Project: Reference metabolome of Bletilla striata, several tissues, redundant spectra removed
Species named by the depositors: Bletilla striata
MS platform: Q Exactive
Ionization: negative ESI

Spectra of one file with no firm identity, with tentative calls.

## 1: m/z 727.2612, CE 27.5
59.014:999[C2H3O2-] 61.988:391 71.014:92[C3H3O2-] 78.959:32 89.024:42[C3H5O3-] 96.960:38 111.045:32 123.045:63[C7H7O2-] 127.077:34 147.045:35 153.056:47[C8H9O3-] 161.134:99[C12H17-] 163.040:37 187.113:33 205.123:603[C13H17O2-] 206.127:35 223.132:66 249.114:172[C14H17O4-] 265.144:85 309.134:567 310.138:40 397.136:47[C15H25O12-] 471.185:51 517.205:96[C34H29O5-] 577.228:512 578.234:137
What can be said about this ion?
Best ion formula, uncertain: C37H43O15-. Confidence 0.51.

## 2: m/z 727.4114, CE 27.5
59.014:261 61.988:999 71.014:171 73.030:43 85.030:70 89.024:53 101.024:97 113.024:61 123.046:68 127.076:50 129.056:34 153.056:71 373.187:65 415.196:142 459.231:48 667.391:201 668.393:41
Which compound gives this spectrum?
Precursor loses C2H4O2 to 667.391. Low-mass fragments fit 153.056 C8H9O3-, 123.046 C7H7O2-, 113.024 C5H5O3-, 101.024 C4H5O3-, 89.024 C3H5O3-, 85.030 C4H5O2-, 71.014 C3H3O2-, 59.014 C2H3O2-. Tentative formulas, best first: C47H55N2O5-, score 0.23.

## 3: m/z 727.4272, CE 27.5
59.014:319[C2H3O2-] 61.988:63 71.014:45[C3H3O2-] 89.024:38[C3H5O3-] 151.112:37[C10H15O-] 169.123:283[C10H17O2-] 171.102:815[C9H15O3-] 172.106:32 213.113:30 231.124:44[C11H19O5-] 253.092:36 277.217:296 278.220:37 467.212:40 709.417:52[C38H61O12- loss of H2O] 727.427:999[precursor]
Which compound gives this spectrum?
Likely formula C38H64O13 ([M-H]-, ion C38H63O13-). Confidence 0.78.

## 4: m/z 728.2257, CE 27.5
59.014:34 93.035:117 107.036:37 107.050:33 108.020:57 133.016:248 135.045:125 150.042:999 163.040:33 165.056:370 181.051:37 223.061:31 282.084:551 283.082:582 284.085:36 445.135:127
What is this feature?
Low-mass fragments fit 108.020 C4H2N3O-, 93.035 C6H5O-.

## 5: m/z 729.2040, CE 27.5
59.014:232[C2H3O2-] 61.988:66 71.014:297[C3H3O2-] 72.993:48[C2HO3-] 89.024:45[C3H5O3-] 115.004:528[C4H3O4-] 133.014:999[C4H5O5-] 185.097:35 195.081:67[C14H11O-] 197.097:131[C14H13O-] 213.129:38 241.087:516[C15H13O3-] 242.092:35 257.118:257[C16H17O3-] 301.108:284 423.190:39 569.203:112[C30H33O11- loss of C5H4O6] 613.193:396[C31H33O13- loss of C4H4O4] 614.195:75
What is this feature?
Likely formula C35H38O17 ([M-H]-, ion C35H37O17-). Confidence 0.78.

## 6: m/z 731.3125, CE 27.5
119.050:999[C8H7O-] 120.053:41 163.040:990[C9H7O3-] 164.043:48 325.092:122
Which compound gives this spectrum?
Best ion formula, uncertain: C34H51O17-. Confidence 0.66.

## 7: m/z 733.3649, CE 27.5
59.014:435[C2H3O2-] 61.988:999 71.014:245[C3H3O2-] 73.029:60[C3H5O2-] 83.014:32 85.030:92[C4H5O2-] 89.024:157[C3H5O3-] 101.024:152[C4H5O3-] 113.024:137[C5H5O3-] 119.035:52[C4H7O4-] 119.050:35 153.055:37 161.045:40[C6H9O5-] 163.040:50[C9H7O3-] 284.030:32 629.355:243[C32H53O12- loss of C3H4O4] 630.356:48 647.365:213 648.368:39 689.380:46[C34H57O14- loss of CO2]
Best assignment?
Best ion formula, uncertain: C35H57O16-. Confidence 0.84.

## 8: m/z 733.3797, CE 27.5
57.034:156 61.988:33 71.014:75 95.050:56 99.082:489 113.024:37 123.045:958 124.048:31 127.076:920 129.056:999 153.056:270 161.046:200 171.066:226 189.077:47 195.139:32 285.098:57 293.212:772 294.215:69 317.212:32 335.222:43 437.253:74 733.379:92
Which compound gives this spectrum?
Low-mass fragments fit 153.056 C8H9O3-, 129.056 C6H9O3-, 127.076 C7H11O2-, 123.045 C7H7O2-, 99.082 C6H11O-, 95.050 C6H7O-, 71.014 C3H3O2-, 57.034 C3H5O-.

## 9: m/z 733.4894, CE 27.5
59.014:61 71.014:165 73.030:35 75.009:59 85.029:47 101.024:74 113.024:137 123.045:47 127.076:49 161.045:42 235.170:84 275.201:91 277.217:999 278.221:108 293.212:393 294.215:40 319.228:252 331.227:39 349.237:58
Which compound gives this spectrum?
Low-mass fragments fit 113.024 C5H5O3-, 101.024 C4H5O3-, 75.009 C2H3O3-, 71.014 C3H3O2-, 59.014 C2H3O2-.

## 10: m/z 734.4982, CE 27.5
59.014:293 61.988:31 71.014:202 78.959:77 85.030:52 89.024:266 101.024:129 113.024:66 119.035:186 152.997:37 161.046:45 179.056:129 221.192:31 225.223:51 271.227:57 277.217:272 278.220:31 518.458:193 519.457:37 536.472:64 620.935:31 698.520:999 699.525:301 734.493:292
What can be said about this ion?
Low-mass fragments fit 119.035 C4H7O4-, 101.024 C4H5O3-, 89.024 C3H5O3-, 85.030 C4H5O2-, 71.014 C3H3O2-, 59.014 C2H3O2-.

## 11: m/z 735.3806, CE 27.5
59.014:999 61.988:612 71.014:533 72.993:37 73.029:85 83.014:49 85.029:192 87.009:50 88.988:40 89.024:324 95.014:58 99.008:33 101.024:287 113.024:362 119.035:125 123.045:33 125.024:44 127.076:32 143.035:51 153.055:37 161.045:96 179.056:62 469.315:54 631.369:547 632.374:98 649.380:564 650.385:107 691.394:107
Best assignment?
Precursor loses CO2 to 691.394. Low-mass fragments fit 119.035 C4H7O4-, 113.024 C5H5O3-, 101.024 C4H5O3-, 95.014 C5H3O2-, 89.024 C3H5O3-, 85.029 C4H5O2-, 73.029 C3H5O2-, 71.014 C3H3O2-, 59.014 C2H3O2-.

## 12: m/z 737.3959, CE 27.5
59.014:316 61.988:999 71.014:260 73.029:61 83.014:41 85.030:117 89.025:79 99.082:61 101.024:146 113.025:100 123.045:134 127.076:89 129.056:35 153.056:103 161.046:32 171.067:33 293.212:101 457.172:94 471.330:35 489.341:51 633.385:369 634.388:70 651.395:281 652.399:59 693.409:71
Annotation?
The ion is C35H61O16-.

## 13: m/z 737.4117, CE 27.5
59.014:90[C2H3O2-] 61.988:123 69.035:34[C4H5O-] 70.071:38 71.014:55[C3H3O2-] 89.024:31[C3H5O3-] 101.024:40[C4H5O3-] 113.024:19 125.097:23 151.113:36[C10H15O-] 153.128:22 161.097:35[C11H13O-] 169.123:108[C10H17O2-] 179.108:76[C11H15O2-] 197.118:524[C11H17O3-] 198.121:31 241.108:22 253.093:26[C9H17O8-] 277.217:584 278.220:53 279.233:22 737.411:999[precursor]
What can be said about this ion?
Best ion formula, uncertain: C39H61O13-. Confidence 0.81.

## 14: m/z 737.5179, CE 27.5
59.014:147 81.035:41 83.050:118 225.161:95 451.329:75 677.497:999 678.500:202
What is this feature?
Low-mass fragments fit 83.050 C5H7O-, 59.014 C2H3O2-.

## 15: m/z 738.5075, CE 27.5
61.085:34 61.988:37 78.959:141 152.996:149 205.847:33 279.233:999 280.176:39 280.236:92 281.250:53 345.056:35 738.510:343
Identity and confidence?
The ion is C41H73NO8P-.

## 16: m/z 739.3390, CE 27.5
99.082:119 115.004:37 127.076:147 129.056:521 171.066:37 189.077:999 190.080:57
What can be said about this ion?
Low-mass fragments fit 129.056 C6H9O3-, 127.076 C7H11O2-, 99.082 C6H11O-.

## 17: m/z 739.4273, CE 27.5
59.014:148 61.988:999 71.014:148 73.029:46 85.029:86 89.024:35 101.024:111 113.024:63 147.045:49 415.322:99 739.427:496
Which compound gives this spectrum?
Best ion formula, uncertain: C39H63O13-. Much of the strong signal is not assigned to this ion.

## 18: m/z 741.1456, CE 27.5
61.988:342 121.030:999[C7H5O2-] 165.019:725[C8H5O4-] 209.118:34 357.061:111 741.146:49[precursor]
Identity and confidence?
Best ion formula, uncertain: C38H29O16-. Confidence 0.80.

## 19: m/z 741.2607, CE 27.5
59.014:904[C2H3O2-] 71.014:999[C3H3O2-] 89.024:858[C3H5O3-] 101.024:279[C4H5O3-] 113.024:285[C5H5O3-] 115.004:658[C4H3O4-] 115.076:251[C6H11O2-] 119.035:342[C4H7O4-] 119.050:147[C8H7O-] 123.045:493[C7H7O2-] 125.024:177[C6H5O3-] 133.014:218[C4H5O5-] 143.034:125 161.045:178[C6H9O5-] 166.027:121[C8H6O4-•] 179.056:606[C6H11O6-] 181.051:213[C9H9O4-] 281.082:144[C17H13O4-] 309.077:519[C18H13O5-] 323.093:123[C19H15O5-] 324.100:352 339.123:752 357.098:577 383.098:375 401.108:352 417.153:247 473.165:231 581.128:239
Best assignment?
Likely formula C34H46O18 ([M-H]-, ion C34H45O18-). Confidence 0.77.
